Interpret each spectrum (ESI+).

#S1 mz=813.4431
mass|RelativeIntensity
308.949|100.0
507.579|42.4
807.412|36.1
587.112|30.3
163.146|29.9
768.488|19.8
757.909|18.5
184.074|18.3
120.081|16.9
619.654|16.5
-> No formula scored well. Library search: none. The spectrum may be mixed. Elutes at 7.0 min. CE 15.

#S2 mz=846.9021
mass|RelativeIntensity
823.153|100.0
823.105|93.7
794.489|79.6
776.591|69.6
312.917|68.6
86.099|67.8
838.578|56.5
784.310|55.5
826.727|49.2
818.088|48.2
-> No formula scored well. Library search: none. The spectrum may be mixed. Elutes at 7.0 min. CE 15.

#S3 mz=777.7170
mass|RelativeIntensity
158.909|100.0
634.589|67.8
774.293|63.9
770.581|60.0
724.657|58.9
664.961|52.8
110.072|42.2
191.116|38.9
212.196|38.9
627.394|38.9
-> No formula scored well. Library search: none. The spectrum may be mixed. Elutes at 7.2 min. CE 15.

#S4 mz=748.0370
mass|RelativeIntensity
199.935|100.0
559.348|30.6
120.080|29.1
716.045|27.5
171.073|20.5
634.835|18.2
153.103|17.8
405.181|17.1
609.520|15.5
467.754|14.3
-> No formula scored well. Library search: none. The spectrum may be mixed. Elutes at 7.2 min. CE 15.

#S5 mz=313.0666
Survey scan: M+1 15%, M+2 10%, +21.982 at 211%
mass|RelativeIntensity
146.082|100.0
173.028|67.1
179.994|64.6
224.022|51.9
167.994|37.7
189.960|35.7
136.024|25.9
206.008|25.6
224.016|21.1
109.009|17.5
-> No formula scored well. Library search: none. Elutes at 7.3 min. CE 15.

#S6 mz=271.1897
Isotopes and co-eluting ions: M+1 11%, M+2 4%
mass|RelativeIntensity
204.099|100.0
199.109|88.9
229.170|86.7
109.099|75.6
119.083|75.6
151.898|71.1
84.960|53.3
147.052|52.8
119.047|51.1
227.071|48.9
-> Best ion formula, uncertain: C15H27O4+. The call may need more than this one scan. Much of the strong signal is not assigned to this ion. Elutes at 7.5 min. CE 15.

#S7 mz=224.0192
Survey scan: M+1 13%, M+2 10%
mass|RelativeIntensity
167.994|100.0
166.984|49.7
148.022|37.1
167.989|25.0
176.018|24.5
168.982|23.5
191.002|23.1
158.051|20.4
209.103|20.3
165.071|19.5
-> Best ion formula, uncertain: C10H10NOS2+. The call may need more than this one scan. Much of the strong signal is not assigned to this ion. Elutes at 7.6 min. CE 15.

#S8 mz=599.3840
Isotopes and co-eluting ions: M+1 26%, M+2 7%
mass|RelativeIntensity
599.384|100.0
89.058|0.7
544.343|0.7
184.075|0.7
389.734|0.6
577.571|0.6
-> Reads as multiply charged ion. Another ion of the same compound would help confirm this. Elutes at 9.1 min. CE 15.

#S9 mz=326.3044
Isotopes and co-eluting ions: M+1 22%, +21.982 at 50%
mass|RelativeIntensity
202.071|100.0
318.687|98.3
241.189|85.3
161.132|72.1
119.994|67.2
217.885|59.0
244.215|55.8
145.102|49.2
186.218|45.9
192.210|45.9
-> Composition C20H40NO2+; not identified further. Much of the strong signal is not assigned to this ion. Elutes at 9.8 min. CE 15.

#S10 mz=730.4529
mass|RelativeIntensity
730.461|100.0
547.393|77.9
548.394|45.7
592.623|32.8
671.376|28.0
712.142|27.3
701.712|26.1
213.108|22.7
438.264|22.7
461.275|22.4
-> No formula scored well. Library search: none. The spectrum may be mixed. Elutes at 10.3 min. CE 15.

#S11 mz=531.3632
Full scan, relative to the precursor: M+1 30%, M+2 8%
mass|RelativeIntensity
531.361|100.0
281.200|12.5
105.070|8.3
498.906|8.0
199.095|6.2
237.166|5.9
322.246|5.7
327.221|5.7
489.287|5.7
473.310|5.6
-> No formula scored well. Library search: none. Elutes at 10.3 min. CE 15.

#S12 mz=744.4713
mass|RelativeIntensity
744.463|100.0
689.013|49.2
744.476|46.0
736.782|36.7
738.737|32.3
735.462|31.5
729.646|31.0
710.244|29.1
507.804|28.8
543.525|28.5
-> Reads as multiply charged ion. Another ion of the same compound would help confirm this. The spectrum may be mixed. Elutes at 10.6 min. CE 15.

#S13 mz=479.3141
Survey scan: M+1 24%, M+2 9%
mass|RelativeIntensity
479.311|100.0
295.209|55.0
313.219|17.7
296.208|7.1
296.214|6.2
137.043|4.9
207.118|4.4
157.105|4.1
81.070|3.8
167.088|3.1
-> No formula scored well. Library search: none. Elutes at 10.6 min. CE 15.

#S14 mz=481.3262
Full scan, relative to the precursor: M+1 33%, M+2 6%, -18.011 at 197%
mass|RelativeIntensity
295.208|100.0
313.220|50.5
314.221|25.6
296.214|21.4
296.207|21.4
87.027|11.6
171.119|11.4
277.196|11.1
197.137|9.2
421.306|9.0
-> No formula scored well. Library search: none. Elutes at 10.7 min. CE 15.

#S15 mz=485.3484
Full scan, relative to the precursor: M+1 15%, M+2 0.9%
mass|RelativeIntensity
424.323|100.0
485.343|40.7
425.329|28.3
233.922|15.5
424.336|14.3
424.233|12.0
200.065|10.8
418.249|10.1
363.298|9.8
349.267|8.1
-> Best ion formula, uncertain: C29H48NaO4+. What was isolated is the M+2 isotope of that ion. Elutes at 11.0 min. CE 15.

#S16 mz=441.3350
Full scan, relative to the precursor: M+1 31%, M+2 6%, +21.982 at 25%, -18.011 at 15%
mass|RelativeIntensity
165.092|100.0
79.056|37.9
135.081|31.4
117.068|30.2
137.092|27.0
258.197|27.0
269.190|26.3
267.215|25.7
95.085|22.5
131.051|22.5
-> Likely formula C29H44O3 ([M+H]+, ion C29H45O3+). Elutes at 11.2 min. CE 15.

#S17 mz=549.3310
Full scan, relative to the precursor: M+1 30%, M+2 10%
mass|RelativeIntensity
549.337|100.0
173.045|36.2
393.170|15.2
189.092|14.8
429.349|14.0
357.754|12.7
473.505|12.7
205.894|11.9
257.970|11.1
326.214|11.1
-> Candidate ion formulas, none certain: C33H45N2O5+ (score 0.12, explains 39%). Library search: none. Elutes at 11.6 min. CE 15.

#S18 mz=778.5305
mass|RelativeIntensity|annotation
184.073|100.0|
778.530|23.9|precursor
86.096|11.3|C5H12N+
125.000|7.9|
719.455|7.5|
595.469|6.5|
596.471|5.4|
720.462|4.5|C38H68NNaO8P+ (loss of C4H10)
185.077|3.6|
573.486|3.1|
-> Best ion formula, uncertain: C42H78NNaO8P+. Another ion of the same compound would help confirm this. The spectrum may be mixed. Elutes at 13.5 min. CE 15.

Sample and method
Instrument: Waters SYNAPT G2-S
